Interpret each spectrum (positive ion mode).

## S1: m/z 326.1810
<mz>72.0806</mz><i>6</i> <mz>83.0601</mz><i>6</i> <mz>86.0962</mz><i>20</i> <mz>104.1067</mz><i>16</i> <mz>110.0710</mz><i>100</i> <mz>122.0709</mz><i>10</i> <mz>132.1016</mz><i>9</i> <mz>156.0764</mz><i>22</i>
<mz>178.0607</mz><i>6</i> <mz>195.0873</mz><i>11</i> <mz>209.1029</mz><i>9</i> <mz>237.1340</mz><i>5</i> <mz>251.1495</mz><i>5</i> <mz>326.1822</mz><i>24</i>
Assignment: Ion C14H24N5O4+, likely [M+H]+ of C14H23N5O4; structure open. Elutes at 21 s.

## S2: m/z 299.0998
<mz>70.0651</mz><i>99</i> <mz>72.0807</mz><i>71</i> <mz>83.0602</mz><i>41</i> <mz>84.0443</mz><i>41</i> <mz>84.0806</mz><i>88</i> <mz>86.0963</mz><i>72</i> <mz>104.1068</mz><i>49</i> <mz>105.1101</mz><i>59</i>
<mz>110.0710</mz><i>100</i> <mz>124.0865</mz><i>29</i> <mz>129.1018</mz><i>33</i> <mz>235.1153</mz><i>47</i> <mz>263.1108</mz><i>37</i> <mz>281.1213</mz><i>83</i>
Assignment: Ion formula probably C14H16N2NaO4+. Another ion of the same compound would help confirm this. Elutes at 28 s.

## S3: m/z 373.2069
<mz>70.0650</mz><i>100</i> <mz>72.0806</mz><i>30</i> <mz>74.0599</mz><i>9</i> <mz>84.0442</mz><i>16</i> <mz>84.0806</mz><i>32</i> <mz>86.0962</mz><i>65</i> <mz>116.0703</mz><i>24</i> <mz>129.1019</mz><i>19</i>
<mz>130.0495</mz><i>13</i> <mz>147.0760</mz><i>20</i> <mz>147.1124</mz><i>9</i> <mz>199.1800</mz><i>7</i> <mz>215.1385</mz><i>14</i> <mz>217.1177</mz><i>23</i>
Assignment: Ranked ion formulas (unconfirmed): C16H29N4O6+ (score 0.88, explains 100%). Top candidate: [M+H]+ of C16H28N4O6. Small ions: 147.0760 C5H11N2O3+, 129.1019 C6H13N2O+, 116.0703 C5H10NO2+, 86.0962 C5H12N+, 84.0806 C5H10N+, 84.0442 C4H6NO+, 72.0806 C4H10N+, 70.0650 C4H8N+. Commonly read as 86.0962 (leucine or isoleucine immonium), 84.0806 (lysine or pipecolate immonium), 84.0442 (glutamate or glutamine fragment), though other structures fit. Elutes at 89 s.

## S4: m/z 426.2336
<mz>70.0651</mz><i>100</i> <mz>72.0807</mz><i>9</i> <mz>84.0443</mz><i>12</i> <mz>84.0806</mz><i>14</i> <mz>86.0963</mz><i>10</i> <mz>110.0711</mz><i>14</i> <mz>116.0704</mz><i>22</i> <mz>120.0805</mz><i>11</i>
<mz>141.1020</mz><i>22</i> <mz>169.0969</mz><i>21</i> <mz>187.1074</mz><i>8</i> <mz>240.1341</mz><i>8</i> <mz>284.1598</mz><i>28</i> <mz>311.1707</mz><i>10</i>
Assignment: Ion formula probably C19H32N5O6+. Elutes at 99 s.
Chance of each structure for C19H31N5O6 [M+H]+: 0.19 CC(C)C(NC(=O)C1CCCN1C(=O)C1CCCN1C(=O)CN)C(=O)NCC(=O)O (in silico); 0.81 not listed

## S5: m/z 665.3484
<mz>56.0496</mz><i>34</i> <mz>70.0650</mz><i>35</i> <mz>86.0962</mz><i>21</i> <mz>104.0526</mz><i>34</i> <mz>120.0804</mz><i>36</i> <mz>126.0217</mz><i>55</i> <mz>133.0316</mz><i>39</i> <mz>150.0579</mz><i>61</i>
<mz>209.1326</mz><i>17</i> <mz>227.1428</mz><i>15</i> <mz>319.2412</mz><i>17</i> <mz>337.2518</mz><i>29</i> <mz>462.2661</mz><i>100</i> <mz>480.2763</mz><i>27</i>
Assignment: Small ions: 120.0804 C8H10N+, 86.0962 C5H12N+, 70.0650 C4H8N+, 56.0496 C3H6N+. Commonly read as 120.0804 (phenylalanine immonium), 86.0962 (leucine or isoleucine immonium), 70.0650 (proline immonium), though other structures fit. Elutes at 159 s.

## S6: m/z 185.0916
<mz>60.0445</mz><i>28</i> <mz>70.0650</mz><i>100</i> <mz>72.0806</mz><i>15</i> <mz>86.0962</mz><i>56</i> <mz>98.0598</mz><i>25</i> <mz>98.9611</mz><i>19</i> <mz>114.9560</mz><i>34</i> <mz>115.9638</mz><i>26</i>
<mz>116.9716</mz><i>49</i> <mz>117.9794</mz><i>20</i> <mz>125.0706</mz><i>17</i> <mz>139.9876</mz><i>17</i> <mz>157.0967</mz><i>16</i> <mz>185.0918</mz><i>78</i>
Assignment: Ion C8H13N2O3+, likely [M+H]+ of C8H12N2O3; structure open. Elutes at 179 s.
Chance of each structure for C8H12N2O3 [M+H]+: 0.51 O=C1NC(CO)C(=O)N2CCCC12; 0.05 S,R,R-cyclo(Ala, OHPro), CC1N=C(O)C2CC(O)CN2C1=O; 0.44 not listed

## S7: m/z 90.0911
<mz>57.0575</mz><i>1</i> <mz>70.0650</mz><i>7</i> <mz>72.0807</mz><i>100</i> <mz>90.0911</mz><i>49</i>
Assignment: [M+H]+ of C4H11NO; a weak lead is Dimethylethanolamine, CN(C)CCO or something close to it. Likely class: Organonitrogen compounds. Elutes at 183 s.
Chance of each structure for C4H11NO [M+H]+: 0.47 Dimethylethanolamine, CN(C)CCO; 0.53 not listed

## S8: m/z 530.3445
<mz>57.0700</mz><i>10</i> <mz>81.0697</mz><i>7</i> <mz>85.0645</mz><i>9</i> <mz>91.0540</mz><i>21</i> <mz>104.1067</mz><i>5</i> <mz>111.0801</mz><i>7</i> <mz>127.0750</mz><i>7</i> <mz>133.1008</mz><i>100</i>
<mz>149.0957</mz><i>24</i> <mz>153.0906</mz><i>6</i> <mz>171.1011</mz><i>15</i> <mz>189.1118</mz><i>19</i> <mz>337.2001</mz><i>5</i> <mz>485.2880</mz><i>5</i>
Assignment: Ion C31H48NO6+, likely [M+NH4]+ of C31H44O6; structure open. Likely class: Benzene and substituted derivatives. Elutes at 191 s.

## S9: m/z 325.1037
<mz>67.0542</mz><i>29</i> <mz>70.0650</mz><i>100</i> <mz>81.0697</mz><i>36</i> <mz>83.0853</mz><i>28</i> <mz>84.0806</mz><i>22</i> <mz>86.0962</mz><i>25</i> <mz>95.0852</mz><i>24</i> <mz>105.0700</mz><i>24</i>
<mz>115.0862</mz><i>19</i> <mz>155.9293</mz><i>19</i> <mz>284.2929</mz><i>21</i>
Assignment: Ranked ion formulas (unconfirmed): C15H13N6O3+ (score 0.43, explains 85%). Small ions: 105.0700 C8H9+, 95.0852 C7H11+, 86.0962 C5H12N+, 84.0806 C5H10N+, 83.0853 C6H11+, 81.0697 C6H9+, 70.0650 C4H8N+, 67.0542 C5H7+. Commonly read as 86.0962 (leucine or isoleucine immonium), 84.0806 (lysine or pipecolate immonium), 70.0650 (proline immonium), though other structures fit. Elutes at 214 s.

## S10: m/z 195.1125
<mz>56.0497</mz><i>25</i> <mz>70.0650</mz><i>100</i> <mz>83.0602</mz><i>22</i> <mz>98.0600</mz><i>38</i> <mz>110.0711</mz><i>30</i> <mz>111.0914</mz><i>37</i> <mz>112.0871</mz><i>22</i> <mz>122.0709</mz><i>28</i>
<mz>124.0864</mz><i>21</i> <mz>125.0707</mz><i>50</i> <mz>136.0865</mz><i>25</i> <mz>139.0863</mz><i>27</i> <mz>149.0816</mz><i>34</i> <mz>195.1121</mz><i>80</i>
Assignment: Ion formula probably C10H15N2O2+. Elutes at 322 s.
Chance of each structure for C10H14N2O2 [M+H]+: 0.32 O=C1C2CCCN2C(=O)C2CCCN12; 0.04 C=CCC1NC(=O)C2CCCN2C1=O; 0.04 3,6-bis(prop-2-enyl)piperazine-2,5-dione, C=CCC1NC(=O)C(CC=C)NC1=O; 0.60 not listed

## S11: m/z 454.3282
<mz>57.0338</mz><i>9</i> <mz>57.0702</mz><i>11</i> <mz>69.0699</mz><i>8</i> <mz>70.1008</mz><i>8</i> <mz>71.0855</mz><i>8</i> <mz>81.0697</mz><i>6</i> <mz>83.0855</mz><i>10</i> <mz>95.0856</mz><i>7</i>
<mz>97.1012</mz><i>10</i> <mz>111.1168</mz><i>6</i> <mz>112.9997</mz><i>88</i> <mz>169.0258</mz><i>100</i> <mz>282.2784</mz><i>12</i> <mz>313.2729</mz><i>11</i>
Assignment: Tentatively the lipid LPE O-17:0 (C22H48NO6P, [M+H]+). Elutes at 336 s.

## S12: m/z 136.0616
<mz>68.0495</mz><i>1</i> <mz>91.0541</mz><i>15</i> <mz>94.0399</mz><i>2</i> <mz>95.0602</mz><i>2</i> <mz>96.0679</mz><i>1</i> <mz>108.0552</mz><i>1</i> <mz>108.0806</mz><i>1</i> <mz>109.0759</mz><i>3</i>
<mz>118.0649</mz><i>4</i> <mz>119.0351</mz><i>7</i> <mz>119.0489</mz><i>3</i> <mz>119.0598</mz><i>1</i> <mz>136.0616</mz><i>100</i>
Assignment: Composition C5H6N5+; not identified further. Elutes at 337 s.

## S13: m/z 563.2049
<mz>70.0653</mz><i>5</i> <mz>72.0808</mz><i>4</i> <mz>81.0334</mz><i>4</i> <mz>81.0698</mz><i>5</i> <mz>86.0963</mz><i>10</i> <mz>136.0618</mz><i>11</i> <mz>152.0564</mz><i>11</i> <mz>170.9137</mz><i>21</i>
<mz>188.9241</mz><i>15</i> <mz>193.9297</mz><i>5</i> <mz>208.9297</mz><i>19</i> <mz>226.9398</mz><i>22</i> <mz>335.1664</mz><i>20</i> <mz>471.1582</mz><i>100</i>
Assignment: Small ions: 136.0618 C5H6N5+, 86.0963 C5H12N+, 81.0698 C6H9+. Elutes at 354 s.

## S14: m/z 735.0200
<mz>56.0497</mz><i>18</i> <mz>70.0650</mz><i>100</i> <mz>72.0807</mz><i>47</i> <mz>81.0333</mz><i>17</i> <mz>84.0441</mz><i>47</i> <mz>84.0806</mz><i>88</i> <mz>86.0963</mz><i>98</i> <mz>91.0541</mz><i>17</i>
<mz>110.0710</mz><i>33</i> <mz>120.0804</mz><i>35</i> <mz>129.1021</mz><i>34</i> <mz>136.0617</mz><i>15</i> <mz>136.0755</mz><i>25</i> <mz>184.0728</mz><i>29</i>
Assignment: Small ions: 129.1021 C6H13N2O+, 120.0804 C8H10N+, 110.0710 C5H8N3+, 86.0963 C5H12N+, 84.0806 C5H10N+, 84.0441 C4H6NO+, 72.0807 C4H10N+, 70.0650 C4H8N+. Commonly read as 120.0804 (phenylalanine immonium), 110.0710 (histidine immonium), 84.0806 (lysine or pipecolate immonium), though other structures fit. Elutes at 355 s.

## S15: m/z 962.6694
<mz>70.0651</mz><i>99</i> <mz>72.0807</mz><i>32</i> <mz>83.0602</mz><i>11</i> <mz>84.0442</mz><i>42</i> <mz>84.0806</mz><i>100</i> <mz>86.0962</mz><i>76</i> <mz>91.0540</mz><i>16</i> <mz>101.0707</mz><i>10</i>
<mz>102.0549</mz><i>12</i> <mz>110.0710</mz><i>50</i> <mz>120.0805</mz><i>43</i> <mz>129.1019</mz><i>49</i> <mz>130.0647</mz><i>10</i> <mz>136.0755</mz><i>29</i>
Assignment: Small ions: 129.1019 C6H13N2O+, 120.0805 C8H10N+, 110.0710 C5H8N3+, 86.0962 C5H12N+, 84.0806 C5H10N+, 84.0442 C4H6NO+, 72.0807 C4H10N+, 70.0651 C4H8N+. Commonly read as 120.0805 (phenylalanine immonium), 110.0710 (histidine immonium), 86.0962 (leucine or isoleucine immonium), though other structures fit. Elutes at 358 s.

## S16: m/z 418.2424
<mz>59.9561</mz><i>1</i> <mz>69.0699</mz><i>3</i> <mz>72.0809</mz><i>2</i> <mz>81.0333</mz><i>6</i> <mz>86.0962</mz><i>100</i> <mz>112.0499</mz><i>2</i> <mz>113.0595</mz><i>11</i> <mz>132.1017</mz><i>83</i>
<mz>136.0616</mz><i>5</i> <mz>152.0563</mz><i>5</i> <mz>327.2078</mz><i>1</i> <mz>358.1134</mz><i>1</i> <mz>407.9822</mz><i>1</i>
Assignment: Ion formula probably C20H36NO8+. Elutes at 358 s.

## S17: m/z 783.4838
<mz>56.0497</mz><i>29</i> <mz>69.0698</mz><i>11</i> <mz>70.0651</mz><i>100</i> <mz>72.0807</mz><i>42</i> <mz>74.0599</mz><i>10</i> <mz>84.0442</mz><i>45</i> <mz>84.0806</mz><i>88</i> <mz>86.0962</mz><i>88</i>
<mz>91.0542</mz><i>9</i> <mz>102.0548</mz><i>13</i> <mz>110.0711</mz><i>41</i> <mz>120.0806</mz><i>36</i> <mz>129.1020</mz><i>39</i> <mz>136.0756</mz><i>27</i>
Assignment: Small ions: 129.1020 C6H13N2O+, 120.0806 C8H10N+, 110.0711 C5H8N3+, 86.0962 C5H12N+, 84.0806 C5H10N+, 84.0442 C4H6NO+, 72.0807 C4H10N+, 70.0651 C4H8N+. Commonly read as 120.0806 (phenylalanine immonium), 110.0711 (histidine immonium), 86.0962 (leucine or isoleucine immonium), though other structures fit. Elutes at 359 s.

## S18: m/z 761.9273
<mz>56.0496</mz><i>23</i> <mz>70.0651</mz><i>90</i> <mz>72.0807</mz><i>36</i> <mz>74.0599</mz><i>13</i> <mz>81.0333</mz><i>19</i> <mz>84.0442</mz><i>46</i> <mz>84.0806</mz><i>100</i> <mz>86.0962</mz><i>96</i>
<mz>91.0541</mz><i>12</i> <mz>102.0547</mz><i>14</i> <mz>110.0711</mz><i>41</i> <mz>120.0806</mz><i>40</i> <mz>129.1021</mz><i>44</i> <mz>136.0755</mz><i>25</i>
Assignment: Small ions: 129.1021 C6H13N2O+, 120.0806 C8H10N+, 110.0711 C5H8N3+, 86.0962 C5H12N+, 84.0806 C5H10N+, 84.0442 C4H6NO+, 72.0807 C4H10N+, 70.0651 C4H8N+. Commonly read as 120.0806 (phenylalanine immonium), 110.0711 (histidine immonium), 86.0962 (leucine or isoleucine immonium), though other structures fit. Elutes at 360 s.

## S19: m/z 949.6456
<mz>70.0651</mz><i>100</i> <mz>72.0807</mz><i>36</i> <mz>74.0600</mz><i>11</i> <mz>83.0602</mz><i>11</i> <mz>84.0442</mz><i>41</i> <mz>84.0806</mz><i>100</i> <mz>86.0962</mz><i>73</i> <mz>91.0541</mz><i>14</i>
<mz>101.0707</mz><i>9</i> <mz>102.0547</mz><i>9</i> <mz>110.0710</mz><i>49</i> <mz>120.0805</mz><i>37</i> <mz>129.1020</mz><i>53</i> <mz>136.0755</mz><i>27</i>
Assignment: Small ions: 129.1020 C6H13N2O+, 120.0805 C8H10N+, 110.0710 C5H8N3+, 86.0962 C5H12N+, 84.0806 C5H10N+, 84.0442 C4H6NO+, 72.0807 C4H10N+, 70.0651 C4H8N+. Commonly read as 120.0805 (phenylalanine immonium), 110.0710 (histidine immonium), 86.0962 (leucine or isoleucine immonium), though other structures fit. Elutes at 361 s.

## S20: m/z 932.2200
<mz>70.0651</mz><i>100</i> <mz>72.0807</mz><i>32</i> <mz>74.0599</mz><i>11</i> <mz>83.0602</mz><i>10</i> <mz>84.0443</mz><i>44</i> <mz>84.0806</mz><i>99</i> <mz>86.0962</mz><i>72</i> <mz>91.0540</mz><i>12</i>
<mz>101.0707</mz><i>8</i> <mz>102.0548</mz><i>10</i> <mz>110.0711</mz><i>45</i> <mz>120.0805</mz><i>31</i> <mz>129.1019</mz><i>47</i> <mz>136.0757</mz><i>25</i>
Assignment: Small ions: 129.1019 C6H13N2O+, 120.0805 C8H10N+, 110.0711 C5H8N3+, 86.0962 C5H12N+, 84.0806 C5H10N+, 84.0443 C4H6NO+, 72.0807 C4H10N+, 70.0651 C4H8N+. Commonly read as 120.0805 (phenylalanine immonium), 110.0711 (histidine immonium), 86.0962 (leucine or isoleucine immonium), though other structures fit. Elutes at 361 s.

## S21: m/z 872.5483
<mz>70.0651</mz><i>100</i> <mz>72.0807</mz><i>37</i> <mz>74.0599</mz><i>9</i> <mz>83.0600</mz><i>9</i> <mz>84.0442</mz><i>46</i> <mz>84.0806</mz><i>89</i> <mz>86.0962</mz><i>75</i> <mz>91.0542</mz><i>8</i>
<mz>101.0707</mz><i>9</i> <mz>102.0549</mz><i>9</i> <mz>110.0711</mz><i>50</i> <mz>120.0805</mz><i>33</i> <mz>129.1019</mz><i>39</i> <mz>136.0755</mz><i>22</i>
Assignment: Small ions: 129.1019 C6H13N2O+, 120.0805 C8H10N+, 110.0711 C5H8N3+, 86.0962 C5H12N+, 84.0806 C5H10N+, 84.0442 C4H6NO+, 72.0807 C4H10N+, 70.0651 C4H8N+. Commonly read as 120.0805 (phenylalanine immonium), 110.0711 (histidine immonium), 86.0962 (leucine or isoleucine immonium), though other structures fit. Elutes at 365 s.

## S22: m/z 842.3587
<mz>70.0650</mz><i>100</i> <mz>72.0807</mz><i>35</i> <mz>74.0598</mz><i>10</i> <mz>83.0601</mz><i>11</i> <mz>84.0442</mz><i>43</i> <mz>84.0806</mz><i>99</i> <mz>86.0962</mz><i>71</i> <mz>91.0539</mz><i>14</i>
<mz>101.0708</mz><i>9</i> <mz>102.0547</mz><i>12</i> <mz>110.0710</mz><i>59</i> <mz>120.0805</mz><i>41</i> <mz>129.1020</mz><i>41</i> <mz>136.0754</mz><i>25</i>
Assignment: Small ions: 129.1020 C6H13N2O+, 120.0805 C8H10N+, 110.0710 C5H8N3+, 86.0962 C5H12N+, 84.0806 C5H10N+, 84.0442 C4H6NO+, 72.0807 C4H10N+, 70.0650 C4H8N+. Commonly read as 120.0805 (phenylalanine immonium), 110.0710 (histidine immonium), 86.0962 (leucine or isoleucine immonium), though other structures fit. Elutes at 366 s.

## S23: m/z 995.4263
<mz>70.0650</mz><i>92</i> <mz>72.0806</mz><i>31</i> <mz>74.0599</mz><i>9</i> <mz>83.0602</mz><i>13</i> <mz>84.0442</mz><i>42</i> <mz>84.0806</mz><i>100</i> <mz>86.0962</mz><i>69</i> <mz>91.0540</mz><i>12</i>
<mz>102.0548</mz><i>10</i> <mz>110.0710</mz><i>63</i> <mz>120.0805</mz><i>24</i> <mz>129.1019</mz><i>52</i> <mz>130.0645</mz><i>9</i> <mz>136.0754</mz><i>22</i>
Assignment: Small ions: 129.1019 C6H13N2O+, 120.0805 C8H10N+, 110.0710 C5H8N3+, 86.0962 C5H12N+, 84.0806 C5H10N+, 84.0442 C4H6NO+, 72.0806 C4H10N+, 70.0650 C4H8N+. Commonly read as 120.0805 (phenylalanine immonium), 110.0710 (histidine immonium), 86.0962 (leucine or isoleucine immonium), though other structures fit. Elutes at 366 s.

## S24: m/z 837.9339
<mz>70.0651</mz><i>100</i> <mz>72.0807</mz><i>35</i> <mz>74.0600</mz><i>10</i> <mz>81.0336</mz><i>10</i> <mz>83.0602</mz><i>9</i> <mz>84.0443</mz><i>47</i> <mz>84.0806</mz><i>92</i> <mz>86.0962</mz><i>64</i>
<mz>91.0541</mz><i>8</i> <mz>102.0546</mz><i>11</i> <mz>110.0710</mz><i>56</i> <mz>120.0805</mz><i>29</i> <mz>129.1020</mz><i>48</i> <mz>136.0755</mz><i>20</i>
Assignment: Small ions: 129.1020 C6H13N2O+, 120.0805 C8H10N+, 110.0710 C5H8N3+, 86.0962 C5H12N+, 84.0806 C5H10N+, 84.0443 C4H6NO+, 72.0807 C4H10N+, 70.0651 C4H8N+. Commonly read as 120.0805 (phenylalanine immonium), 110.0710 (histidine immonium), 86.0962 (leucine or isoleucine immonium), though other structures fit. Elutes at 368 s.

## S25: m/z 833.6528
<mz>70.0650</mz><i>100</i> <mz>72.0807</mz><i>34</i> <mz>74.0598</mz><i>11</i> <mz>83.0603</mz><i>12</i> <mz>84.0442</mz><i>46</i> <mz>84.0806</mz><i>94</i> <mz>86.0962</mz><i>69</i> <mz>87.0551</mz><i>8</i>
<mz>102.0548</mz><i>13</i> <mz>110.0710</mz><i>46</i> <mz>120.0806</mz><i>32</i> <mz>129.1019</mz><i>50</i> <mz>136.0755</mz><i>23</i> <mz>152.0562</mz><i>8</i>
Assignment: Small ions: 129.1019 C6H13N2O+, 120.0806 C8H10N+, 110.0710 C5H8N3+, 86.0962 C5H12N+, 84.0806 C5H10N+, 84.0442 C4H6NO+, 72.0807 C4H10N+, 70.0650 C4H8N+. Commonly read as 120.0806 (phenylalanine immonium), 110.0710 (histidine immonium), 86.0962 (leucine or isoleucine immonium), though other structures fit. Elutes at 368 s.

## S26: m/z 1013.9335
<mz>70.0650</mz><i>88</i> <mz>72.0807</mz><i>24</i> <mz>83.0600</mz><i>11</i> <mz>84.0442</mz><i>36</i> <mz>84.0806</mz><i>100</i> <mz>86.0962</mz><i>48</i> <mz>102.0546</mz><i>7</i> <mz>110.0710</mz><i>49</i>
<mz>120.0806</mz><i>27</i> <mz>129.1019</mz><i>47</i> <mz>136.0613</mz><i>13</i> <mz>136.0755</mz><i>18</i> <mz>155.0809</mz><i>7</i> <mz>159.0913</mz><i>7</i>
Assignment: Small ions: 129.1019 C6H13N2O+, 120.0806 C8H10N+, 110.0710 C5H8N3+, 86.0962 C5H12N+, 84.0806 C5H10N+, 84.0442 C4H6NO+, 72.0807 C4H10N+, 70.0650 C4H8N+. Commonly read as 120.0806 (phenylalanine immonium), 110.0710 (histidine immonium), 86.0962 (leucine or isoleucine immonium), though other structures fit. Elutes at 370 s.

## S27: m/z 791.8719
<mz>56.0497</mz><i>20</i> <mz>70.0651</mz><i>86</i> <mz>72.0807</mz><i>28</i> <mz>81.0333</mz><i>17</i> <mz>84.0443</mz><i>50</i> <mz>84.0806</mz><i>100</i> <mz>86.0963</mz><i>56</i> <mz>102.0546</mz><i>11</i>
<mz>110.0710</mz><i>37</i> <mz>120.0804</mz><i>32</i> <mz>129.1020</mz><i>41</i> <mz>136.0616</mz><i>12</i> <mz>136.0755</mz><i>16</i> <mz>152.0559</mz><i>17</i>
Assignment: Small ions: 129.1020 C6H13N2O+, 120.0804 C8H10N+, 110.0710 C5H8N3+, 86.0963 C5H12N+, 84.0806 C5H10N+, 84.0443 C4H6NO+, 72.0807 C4H10N+, 70.0651 C4H8N+. Commonly read as 120.0804 (phenylalanine immonium), 110.0710 (histidine immonium), 86.0963 (leucine or isoleucine immonium), though other structures fit. Elutes at 372 s.

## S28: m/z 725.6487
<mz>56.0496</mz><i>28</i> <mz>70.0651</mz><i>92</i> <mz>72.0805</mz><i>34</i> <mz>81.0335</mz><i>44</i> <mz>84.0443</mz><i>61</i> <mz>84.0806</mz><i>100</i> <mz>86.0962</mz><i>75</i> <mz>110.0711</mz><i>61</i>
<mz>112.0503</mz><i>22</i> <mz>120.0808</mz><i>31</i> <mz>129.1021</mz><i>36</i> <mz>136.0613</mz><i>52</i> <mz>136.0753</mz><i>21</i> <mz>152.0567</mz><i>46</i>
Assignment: Small ions: 136.0613 C5H6N5+, 129.1021 C6H13N2O+, 110.0711 C5H8N3+, 86.0962 C5H12N+, 84.0806 C5H10N+, 84.0443 C4H6NO+, 81.0335 C5H5O+, 70.0651 C4H8N+. Commonly read as 136.0613 (protonated adenine), 110.0711 (histidine immonium), 86.0962 (leucine or isoleucine immonium), though other structures fit. Elutes at 372 s.

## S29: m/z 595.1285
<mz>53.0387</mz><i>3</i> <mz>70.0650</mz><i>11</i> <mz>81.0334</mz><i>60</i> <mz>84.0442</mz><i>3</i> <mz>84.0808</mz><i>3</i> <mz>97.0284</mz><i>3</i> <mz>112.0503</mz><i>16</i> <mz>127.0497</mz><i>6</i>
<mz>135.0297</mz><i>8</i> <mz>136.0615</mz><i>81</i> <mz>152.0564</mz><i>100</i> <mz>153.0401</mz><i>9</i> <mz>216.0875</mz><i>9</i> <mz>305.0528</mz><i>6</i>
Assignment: Small ions: 136.0615 C5H6N5+, 135.0297 C5H3N4O+, 127.0497 C5H7N2O2+, 112.0503 C4H6N3O+, 81.0334 C5H5O+, 70.0650 C4H8N+. Commonly read as 136.0615 (protonated adenine), though other structures fit. Elutes at 375 s.

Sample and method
Source: Mus musculus
Acquired on: Q Exactive
Preparation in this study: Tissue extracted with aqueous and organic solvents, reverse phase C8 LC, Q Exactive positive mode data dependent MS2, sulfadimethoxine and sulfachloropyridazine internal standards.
Sample metadata: distance from anus: 50 cm; material: small intestine tissue; method: C8 reverse phase, positive mode, Q Exactive ddMS2; time: 12 days post infection; setting: duodenum; treatment: uninfected control; health: healthy
Title: Mice GIMap Small-Intestine Positive
MassIVE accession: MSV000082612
